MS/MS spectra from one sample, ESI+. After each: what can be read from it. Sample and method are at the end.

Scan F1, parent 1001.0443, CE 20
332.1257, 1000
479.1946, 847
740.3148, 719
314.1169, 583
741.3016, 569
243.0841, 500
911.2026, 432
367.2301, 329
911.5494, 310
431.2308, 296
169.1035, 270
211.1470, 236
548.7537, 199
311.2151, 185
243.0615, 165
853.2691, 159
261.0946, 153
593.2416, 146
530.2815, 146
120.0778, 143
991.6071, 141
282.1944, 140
Reads as multiply charged ion. Another ion of the same compound would help confirm this. The spectrum may be mixed. Retention time: 1.9 min.

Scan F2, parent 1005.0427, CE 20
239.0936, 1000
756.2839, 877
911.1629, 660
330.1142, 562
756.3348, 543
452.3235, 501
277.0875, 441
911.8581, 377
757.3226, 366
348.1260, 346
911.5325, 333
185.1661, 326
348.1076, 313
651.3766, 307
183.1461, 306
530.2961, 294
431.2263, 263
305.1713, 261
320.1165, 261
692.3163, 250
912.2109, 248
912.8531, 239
Reads as multiply charged ion. Another ion of the same compound would help confirm this. The spectrum may be mixed. Retention time: 1.8 min.

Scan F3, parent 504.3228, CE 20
375.1707, 1000 "C21H28O4P+"
263.0481, 429
431.2329, 345 "C25H36O4P+ loss of C4H11N"
319.1051, 342
487.2975, 186 "C29H44O4P+ loss of NH3"
263.0119, 148
376.1862, 146
320.1107, 75
319.1298, 68
376.1626, 63
432.2384, 63
320.1278, 63
375.0922, 39
172.1328, 35
494.6912, 31
375.1334, 23
377.1883, 20
318.7056, 18
252.1084, 17
322.1691, 16
394.1414, 14
149.0982, 13
Tentatively CC(C)(C)c1cc2c(c(C(C)(C)C)c1)OP(=O)(O)Oc1c(cc(C(C)(C)C)cc1C(C)(C)C)C2 (C29H43O4P, [M+NH4]+). Retention time: 1.8 min.
Structure candidates for C29H43O4P [M+NH4]+, most likely first: CC(C)(C)c1cc2c(c(C(C)(C)C)c1)OP(=O)(O)Oc1c(cc(C(C)(C)C)cc1C(C)(C)C)C2 0.60; none of these 0.40

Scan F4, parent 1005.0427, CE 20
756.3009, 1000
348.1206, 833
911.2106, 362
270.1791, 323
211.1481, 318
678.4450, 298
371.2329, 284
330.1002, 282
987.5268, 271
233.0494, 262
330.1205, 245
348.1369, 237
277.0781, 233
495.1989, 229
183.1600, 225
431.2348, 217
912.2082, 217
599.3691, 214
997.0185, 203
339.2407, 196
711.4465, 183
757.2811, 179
Reads as multiply charged ion. Another ion of the same compound would help confirm this. The spectrum may be mixed. Retention time: 1.8 min.

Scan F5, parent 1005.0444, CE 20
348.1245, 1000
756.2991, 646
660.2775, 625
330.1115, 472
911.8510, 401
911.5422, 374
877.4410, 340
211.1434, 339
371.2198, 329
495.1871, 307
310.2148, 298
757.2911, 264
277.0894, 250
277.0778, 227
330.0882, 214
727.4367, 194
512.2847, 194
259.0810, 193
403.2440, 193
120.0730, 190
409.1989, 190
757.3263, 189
Reads as multiply charged ion. Another ion of the same compound would help confirm this. The spectrum may be mixed. Retention time: 1.8 min.

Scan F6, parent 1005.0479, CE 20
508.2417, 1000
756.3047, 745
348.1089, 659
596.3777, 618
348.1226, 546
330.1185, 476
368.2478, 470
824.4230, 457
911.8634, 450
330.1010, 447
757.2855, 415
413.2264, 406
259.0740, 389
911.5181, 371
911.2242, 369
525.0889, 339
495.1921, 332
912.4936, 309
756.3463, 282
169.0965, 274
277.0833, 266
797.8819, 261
Reads as multiply charged ion. Another ion of the same compound would help confirm this. The spectrum may be mixed. Retention time: 1.7 min.

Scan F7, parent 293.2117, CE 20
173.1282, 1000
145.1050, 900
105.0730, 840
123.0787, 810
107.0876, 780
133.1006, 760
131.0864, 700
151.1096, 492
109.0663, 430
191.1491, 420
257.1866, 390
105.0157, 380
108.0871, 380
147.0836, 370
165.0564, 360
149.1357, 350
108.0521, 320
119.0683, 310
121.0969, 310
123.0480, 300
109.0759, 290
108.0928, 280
Ion formula probably C18H29O3+. This scan alone may not settle the call. Some main peaks are unassigned, so the spectrum may be mixed. Retention time: 0.9 min.

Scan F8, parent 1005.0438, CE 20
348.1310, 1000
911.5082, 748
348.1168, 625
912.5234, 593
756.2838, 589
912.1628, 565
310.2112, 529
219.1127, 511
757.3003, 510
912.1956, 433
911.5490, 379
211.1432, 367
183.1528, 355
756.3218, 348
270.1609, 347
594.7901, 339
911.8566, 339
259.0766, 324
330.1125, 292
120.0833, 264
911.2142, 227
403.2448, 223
Reads as multiply charged ion. Another ion of the same compound would help confirm this. The spectrum may be mixed. Retention time: 1.7 min.

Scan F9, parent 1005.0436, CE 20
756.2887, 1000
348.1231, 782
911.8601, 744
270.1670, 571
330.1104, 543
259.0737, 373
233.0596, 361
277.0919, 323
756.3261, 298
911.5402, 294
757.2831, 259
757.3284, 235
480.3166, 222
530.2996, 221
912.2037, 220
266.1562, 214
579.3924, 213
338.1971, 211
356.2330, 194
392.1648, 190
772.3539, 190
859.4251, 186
Reads as multiply charged ion. Another ion of the same compound would help confirm this. The spectrum may be mixed. Retention time: 1.7 min.

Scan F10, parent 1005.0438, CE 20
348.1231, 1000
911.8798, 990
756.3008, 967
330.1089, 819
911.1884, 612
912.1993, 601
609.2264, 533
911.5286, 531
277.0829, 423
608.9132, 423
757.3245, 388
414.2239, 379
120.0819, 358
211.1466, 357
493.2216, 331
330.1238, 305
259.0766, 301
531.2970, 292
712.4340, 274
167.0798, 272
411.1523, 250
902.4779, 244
Reads as multiply charged ion. Another ion of the same compound would help confirm this. The spectrum may be mixed. Retention time: 1.7 min.

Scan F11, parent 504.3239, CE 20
375.1727, 1000 "C21H28O4P+"
319.1114, 683 "C17H20O4P+"
263.0436, 449
431.2361, 376 "C25H36O4P+ loss of C4H11N"
376.1670, 258 "C20H27NO4P+"
432.2364, 119
487.3023, 110
263.0236, 98
264.0577, 80
488.2920, 65 "C28H43NO4P+ loss of CH4"
320.1179, 64
319.0562, 57
431.2049, 38
376.1966, 25
264.0429, 24
319.0774, 22
320.0984, 21
321.1062, 19
147.1102, 13
309.0344, 13
487.2350, 13
165.0685, 13
Ion formula probably C29H47NO4P+. Retention time: 1.8 min.

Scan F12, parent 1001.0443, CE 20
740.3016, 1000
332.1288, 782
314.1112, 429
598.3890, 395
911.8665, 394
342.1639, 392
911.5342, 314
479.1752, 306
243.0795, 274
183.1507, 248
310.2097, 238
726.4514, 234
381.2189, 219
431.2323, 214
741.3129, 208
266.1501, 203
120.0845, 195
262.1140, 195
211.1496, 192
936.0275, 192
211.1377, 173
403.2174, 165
Reads as multiply charged ion. Another ion of the same compound would help confirm this. The spectrum may be mixed. Retention time: 1.9 min.

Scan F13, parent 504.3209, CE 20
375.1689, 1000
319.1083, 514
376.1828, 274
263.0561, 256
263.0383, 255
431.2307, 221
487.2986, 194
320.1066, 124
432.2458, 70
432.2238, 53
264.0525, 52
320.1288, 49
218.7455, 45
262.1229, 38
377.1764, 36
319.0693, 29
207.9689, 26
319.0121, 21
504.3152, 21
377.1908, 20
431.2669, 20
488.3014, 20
Ion formula probably C29H47NO4P+. This scan alone may not settle the call. Retention time: 1.8 min.

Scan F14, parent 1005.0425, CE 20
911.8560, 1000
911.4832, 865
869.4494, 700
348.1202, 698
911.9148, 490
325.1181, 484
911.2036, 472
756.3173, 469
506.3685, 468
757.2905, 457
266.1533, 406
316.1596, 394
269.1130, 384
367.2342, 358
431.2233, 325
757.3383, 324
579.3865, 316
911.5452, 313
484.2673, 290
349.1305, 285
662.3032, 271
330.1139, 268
Reads as multiply charged ion. Another ion of the same compound would help confirm this. The spectrum may be mixed. Retention time: 1.8 min.

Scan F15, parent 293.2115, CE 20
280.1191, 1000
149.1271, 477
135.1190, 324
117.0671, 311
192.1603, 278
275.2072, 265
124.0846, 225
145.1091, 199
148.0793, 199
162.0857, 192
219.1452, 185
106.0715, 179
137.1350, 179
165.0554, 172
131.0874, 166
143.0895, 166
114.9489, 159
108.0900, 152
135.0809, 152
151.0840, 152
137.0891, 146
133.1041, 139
Ion formula probably C18H29O3+. This scan alone may not settle the call. Some main peaks are unassigned, so the spectrum may be mixed. Retention time: 1.0 min.

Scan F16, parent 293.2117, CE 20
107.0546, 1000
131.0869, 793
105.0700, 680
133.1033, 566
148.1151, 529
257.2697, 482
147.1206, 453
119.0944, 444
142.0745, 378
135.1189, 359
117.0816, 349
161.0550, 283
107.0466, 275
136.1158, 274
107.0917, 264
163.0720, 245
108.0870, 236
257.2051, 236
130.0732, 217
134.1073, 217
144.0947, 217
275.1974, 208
Ion formula probably C18H29O3+. This scan alone may not settle the call. Some main peaks are unassigned, so the spectrum may be mixed. Retention time: 0.9 min.

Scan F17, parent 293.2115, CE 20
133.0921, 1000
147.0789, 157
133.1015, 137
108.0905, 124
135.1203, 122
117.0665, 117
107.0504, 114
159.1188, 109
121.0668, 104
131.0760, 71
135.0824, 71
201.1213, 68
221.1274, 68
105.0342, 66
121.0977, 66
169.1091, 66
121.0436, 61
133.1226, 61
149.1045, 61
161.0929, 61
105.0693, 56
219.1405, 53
Ion formula probably C18H29O3+. This scan alone may not settle the call. Some main peaks are unassigned, so the spectrum may be mixed. Retention time: 1.0 min.

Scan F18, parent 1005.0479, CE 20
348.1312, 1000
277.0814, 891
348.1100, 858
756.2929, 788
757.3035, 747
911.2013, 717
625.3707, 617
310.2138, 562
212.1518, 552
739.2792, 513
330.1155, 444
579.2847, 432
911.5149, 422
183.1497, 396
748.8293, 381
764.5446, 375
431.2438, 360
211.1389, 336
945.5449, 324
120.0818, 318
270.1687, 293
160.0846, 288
Reads as multiply charged ion. Another ion of the same compound would help confirm this. The spectrum may be mixed. Retention time: 1.7 min.

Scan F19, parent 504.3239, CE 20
375.1696, 1000 "C21H28O4P+"
319.1114, 576 "C17H20O4P+"
263.0448, 340 "C13H12O4P+"
431.2132, 244
487.3044, 205
431.2381, 136
263.0607, 123
376.1695, 88 "C20H27NO4P+"
488.2948, 81 "C28H43NO4P+ loss of CH4"
432.2308, 61 "C24H35NO4P+ loss of C5H12"
487.2794, 44
119.1120, 42
320.1107, 39
432.2508, 38
264.0481, 37
321.1234, 29
119.0695, 26
263.1586, 24
377.1760, 23
376.1928, 22
357.1565, 21
183.0874, 20
Tentatively CC(C)(C)c1cc2c(c(C(C)(C)C)c1)OP(=O)(O)Oc1c(cc(C(C)(C)C)cc1C(C)(C)C)C2 (C29H43O4P, [M+NH4]+). Retention time: 1.8 min.
Structure candidates for C29H43O4P [M+NH4]+, most likely first: CC(C)(C)c1cc2c(c(C(C)(C)C)c1)OP(=O)(O)Oc1c(cc(C(C)(C)C)cc1C(C)(C)C)C2 0.60; none of these 0.40

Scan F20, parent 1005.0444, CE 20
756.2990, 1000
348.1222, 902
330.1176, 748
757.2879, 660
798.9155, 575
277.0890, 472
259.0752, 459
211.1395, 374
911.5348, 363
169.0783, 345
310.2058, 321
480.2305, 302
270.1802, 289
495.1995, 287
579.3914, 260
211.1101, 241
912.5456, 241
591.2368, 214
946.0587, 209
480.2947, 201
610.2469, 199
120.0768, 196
Reads as multiply charged ion. Another ion of the same compound would help confirm this. The spectrum may be mixed. Retention time: 1.8 min.

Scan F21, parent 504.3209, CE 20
375.1728, 1000 "C21H28O4P+"
431.2320, 385 "C25H36O4P+ loss of C4H11N"
263.0506, 306
319.1134, 275
319.1013, 192
376.1701, 173 "C20H27NO4P+"
262.9433, 139
487.2964, 132 "C29H44O4P+ loss of NH3"
320.1104, 122
376.1855, 109
432.2296, 104 "C24H35NO4P+ loss of C5H12"
377.1794, 60
488.3064, 59
263.0694, 38
430.0025, 30
432.2587, 30
265.0484, 26
360.9659, 24
264.0515, 22
319.0701, 20
376.0611, 18
319.2129, 17
Tentatively CC(C)(C)c1cc2c(c(C(C)(C)C)c1)OP(=O)(O)Oc1c(cc(C(C)(C)C)cc1C(C)(C)C)C2 (C29H43O4P, [M+NH4]+). Retention time: 1.8 min.
Structure candidates for C29H43O4P [M+NH4]+, most likely first: CC(C)(C)c1cc2c(c(C(C)(C)C)c1)OP(=O)(O)Oc1c(cc(C(C)(C)C)cc1C(C)(C)C)C2 0.59; none of these 0.41

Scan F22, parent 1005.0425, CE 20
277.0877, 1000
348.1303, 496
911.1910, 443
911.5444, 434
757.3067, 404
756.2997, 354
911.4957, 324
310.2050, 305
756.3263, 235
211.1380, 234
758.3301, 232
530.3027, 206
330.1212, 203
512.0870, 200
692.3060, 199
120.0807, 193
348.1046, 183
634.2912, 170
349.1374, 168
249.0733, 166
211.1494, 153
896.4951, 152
Reads as multiply charged ion. Another ion of the same compound would help confirm this. The spectrum may be mixed. Retention time: 1.8 min.

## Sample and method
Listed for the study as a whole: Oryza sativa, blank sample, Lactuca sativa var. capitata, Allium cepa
Instrument: Waters Xevo G2 Q-Tof
Sample: organism: Valerianella locusta; growth med: soil (promix and vermiculite); tissue: leaf, stem
Project: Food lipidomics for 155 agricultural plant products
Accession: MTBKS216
